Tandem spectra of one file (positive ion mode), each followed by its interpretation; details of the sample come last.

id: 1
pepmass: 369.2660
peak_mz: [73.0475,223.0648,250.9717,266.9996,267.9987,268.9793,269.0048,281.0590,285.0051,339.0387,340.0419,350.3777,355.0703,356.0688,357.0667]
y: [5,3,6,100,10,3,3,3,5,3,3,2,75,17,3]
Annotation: Reads as siloxane background ion. (p = 0.95). It comes off at 423 s.

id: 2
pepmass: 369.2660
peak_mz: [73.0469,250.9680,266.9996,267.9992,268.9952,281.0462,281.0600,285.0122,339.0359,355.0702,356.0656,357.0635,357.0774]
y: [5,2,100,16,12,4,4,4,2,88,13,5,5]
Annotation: Reads as siloxane background ion. (p = 0.95). It comes off at 423 s.

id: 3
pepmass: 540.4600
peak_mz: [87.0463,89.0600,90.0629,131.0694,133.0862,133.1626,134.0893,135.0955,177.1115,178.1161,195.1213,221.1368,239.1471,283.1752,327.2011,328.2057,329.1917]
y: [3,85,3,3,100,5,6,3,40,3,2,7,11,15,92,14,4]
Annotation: By mass alone: 133.0862 C6H13O3+, 89.0600 C4H9O2+. No formula scored well. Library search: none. It comes off at 423 s.

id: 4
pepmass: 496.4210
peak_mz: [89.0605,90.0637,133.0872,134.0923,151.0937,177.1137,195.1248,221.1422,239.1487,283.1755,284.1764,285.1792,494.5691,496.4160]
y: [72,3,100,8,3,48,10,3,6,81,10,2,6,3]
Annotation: Ion formula probably C26H58NO7+. This spectrum alone may not be enough to confirm it. (p = 0.56). It comes off at 424 s.
Ranked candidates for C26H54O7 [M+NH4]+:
3,6,9,12,15,18-Hexaoxadotriacontan-1-ol, CCCCCCCCCCCCCCOCCOCCOCCOCCOCCOCCO 0.20
not listed 0.80

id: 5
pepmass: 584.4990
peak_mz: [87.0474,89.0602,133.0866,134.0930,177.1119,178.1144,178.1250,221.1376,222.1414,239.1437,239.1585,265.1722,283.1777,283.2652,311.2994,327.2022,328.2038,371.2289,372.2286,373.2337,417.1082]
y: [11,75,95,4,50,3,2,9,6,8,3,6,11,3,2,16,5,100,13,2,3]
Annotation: By mass alone: 133.0866 C6H13O3+, 89.0602 C4H9O2+. No formula scored well. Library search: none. It comes off at 424 s.

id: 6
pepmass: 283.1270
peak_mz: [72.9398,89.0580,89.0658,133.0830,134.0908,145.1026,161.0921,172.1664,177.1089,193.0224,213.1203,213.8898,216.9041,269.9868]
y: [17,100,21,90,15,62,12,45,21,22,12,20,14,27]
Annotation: Ion formula probably C11H20N2NaO5+. This spectrum alone may not be enough to confirm it. It comes off at 424 s.

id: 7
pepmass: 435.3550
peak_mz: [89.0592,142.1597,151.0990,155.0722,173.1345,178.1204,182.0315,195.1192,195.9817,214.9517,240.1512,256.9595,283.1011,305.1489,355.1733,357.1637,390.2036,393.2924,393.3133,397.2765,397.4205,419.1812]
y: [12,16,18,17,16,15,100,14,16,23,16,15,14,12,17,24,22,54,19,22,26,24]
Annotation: By mass alone: 142.1597 C9H20N+, 89.0592 C4H9O2+. No formula scored well. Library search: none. It comes off at 425 s.

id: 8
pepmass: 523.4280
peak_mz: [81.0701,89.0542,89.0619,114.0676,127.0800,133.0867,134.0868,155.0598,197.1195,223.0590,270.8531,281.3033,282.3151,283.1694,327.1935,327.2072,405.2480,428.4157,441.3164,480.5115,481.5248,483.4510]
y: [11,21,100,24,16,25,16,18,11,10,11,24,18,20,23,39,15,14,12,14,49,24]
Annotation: By mass alone: 133.0867 C6H13O3+, 81.0701 C6H9+. No formula scored well. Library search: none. It comes off at 426 s.

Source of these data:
Source given for the study: Lecanicillium psalliotae
Mass spectrometer: Xevo TQ MS
Strain: H35
Project: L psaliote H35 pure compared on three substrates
